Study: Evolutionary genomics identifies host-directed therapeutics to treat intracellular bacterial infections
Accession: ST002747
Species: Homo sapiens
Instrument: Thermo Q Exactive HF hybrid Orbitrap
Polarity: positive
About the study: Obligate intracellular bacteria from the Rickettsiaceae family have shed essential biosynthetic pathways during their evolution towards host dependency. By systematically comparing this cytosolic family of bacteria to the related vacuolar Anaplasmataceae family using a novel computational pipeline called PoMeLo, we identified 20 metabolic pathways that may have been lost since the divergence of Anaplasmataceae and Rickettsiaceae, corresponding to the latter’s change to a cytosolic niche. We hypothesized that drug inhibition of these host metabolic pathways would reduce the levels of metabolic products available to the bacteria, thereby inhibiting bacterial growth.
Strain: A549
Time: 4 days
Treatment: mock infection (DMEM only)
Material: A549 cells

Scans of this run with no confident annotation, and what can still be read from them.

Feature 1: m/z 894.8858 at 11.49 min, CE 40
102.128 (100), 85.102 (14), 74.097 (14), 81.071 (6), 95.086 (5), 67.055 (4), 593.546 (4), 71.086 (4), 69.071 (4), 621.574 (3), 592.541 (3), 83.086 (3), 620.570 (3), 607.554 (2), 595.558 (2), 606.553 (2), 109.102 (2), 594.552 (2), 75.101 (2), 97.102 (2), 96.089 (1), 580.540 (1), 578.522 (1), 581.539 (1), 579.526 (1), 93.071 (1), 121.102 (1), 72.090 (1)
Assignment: Ion formula probably C57H116NO5+.
Fragment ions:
- 67.055 C5H7+
- 81.071 C6H9+
- 85.102 C6H13+
- 95.086 C7H11+

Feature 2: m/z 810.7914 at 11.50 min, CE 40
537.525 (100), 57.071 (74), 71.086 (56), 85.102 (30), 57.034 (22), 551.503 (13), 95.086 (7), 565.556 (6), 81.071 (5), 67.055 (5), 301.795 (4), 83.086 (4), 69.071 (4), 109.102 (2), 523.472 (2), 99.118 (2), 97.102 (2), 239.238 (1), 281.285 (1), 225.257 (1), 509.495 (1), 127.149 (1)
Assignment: Composition C51H104NO5+; not identified further. Likely class: Glycerolipids.
Fragment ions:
- 57.034 C3H5O+
- 57.071 C4H9+
- 67.055 C5H7+
- 71.086 C5H11+
- 81.071 C6H9+
- 85.102 C6H13+
- 95.086 C7H11+

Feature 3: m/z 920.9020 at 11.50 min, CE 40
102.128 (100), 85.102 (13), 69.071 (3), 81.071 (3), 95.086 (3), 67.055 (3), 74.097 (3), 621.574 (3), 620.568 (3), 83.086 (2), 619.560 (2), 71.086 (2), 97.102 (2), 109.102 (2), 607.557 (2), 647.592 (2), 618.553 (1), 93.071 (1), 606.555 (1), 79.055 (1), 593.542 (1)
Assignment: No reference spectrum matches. Formula: undetermined. Fragments with one fitting formula: 102.128 C6H16N+, 85.102 C6H13+.

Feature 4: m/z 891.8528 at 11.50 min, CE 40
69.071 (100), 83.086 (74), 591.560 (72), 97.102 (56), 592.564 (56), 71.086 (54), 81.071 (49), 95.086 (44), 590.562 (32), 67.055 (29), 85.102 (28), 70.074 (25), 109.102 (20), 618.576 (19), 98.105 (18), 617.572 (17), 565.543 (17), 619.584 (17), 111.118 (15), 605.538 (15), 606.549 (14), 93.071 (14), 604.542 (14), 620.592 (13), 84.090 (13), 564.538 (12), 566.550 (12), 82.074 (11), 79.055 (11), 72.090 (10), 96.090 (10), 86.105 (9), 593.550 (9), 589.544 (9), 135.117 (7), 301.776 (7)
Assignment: Ion formula probably C56H111N2O5+. This ion alone may not settle the call.
Fragment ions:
- 67.055 C5H7+
- 69.071 C5H9+
- 71.086 C5H11+
- 79.055 C6H7+
- 81.071 C6H9+
- 83.086 C6H11+
- 85.102 C6H13+
- 93.071 C7H9+
- 95.086 C7H11+
- 97.102 C7H13+
- 109.102 C8H13+
- 111.118 C8H15+
- 135.117 C10H15+
- 564.538 C36H70NO3+
- 606.549 C38H72NO4+

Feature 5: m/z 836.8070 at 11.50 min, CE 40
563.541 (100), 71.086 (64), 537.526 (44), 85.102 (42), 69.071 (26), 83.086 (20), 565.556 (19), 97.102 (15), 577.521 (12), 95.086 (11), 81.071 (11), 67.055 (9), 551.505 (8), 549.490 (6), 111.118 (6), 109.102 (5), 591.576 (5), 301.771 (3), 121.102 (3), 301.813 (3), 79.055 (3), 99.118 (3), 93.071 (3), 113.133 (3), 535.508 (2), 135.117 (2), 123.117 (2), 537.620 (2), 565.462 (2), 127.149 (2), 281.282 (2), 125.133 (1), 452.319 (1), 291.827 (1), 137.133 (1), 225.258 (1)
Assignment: Composition C53H106NO5+; not identified further. Likely class: Glycerolipids.
Fragment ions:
- 67.055 C5H7+
- 69.071 C5H9+
- 71.086 C5H11+
- 81.071 C6H9+
- 83.086 C6H11+
- 85.102 C6H13+
- 95.086 C7H11+
- 97.102 C7H13+
- 109.102 C8H13+
- 111.118 C8H15+
- 537.526 C35H69O3+
- 551.505 C35H67O4+
- 591.576 C39H75O3+

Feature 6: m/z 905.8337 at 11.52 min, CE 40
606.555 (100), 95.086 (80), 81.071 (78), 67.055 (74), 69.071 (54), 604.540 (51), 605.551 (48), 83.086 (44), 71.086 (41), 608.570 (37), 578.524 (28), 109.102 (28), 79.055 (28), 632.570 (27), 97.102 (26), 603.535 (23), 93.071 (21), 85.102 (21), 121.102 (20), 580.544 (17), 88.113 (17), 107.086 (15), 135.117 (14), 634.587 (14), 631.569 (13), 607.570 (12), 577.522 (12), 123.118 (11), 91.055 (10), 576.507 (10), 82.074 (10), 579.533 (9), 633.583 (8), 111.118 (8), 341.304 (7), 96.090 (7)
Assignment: Composition C57H110NO6+; not identified further. Likely class: Glycerolipids. What was isolated is the M+1 isotope of that ion.

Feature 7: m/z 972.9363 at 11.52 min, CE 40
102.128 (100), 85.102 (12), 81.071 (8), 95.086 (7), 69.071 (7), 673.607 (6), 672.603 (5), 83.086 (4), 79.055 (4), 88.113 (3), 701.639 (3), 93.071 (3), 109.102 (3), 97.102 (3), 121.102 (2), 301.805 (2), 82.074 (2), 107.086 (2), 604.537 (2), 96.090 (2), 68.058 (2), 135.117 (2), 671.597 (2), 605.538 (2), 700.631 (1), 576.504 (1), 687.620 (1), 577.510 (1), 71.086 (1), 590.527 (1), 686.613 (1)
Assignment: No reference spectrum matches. Formula: undetermined. Fragments with one fitting formula: 102.128 C6H16N+, 95.086 C7H11+, 85.102 C6H13+, 81.071 C6H9+, 69.071 C5H9+.

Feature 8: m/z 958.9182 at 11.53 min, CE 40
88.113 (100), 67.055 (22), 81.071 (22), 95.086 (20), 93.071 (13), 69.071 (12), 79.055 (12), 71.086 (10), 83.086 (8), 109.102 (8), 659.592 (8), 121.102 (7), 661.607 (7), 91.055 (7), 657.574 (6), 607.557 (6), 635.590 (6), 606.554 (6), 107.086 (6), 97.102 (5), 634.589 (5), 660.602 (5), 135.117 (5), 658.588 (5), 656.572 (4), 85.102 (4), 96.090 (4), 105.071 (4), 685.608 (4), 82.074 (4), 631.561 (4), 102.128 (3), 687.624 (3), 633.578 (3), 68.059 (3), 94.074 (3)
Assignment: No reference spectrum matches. Formula: undetermined. Fragments with one fitting formula: 121.102 C9H13+, 109.102 C8H13+, 107.086 C8H11+, 97.102 C7H13+, 95.086 C7H11+, 93.071 C7H9+, 91.055 C7H7+, 88.113 C5H14N+, 83.086 C6H11+, 81.071 C6H9+, 79.055 C6H7+, 71.086 C5H11+, 69.071 C5H9+, 67.055 C5H7+. The spectrum may be mixed.
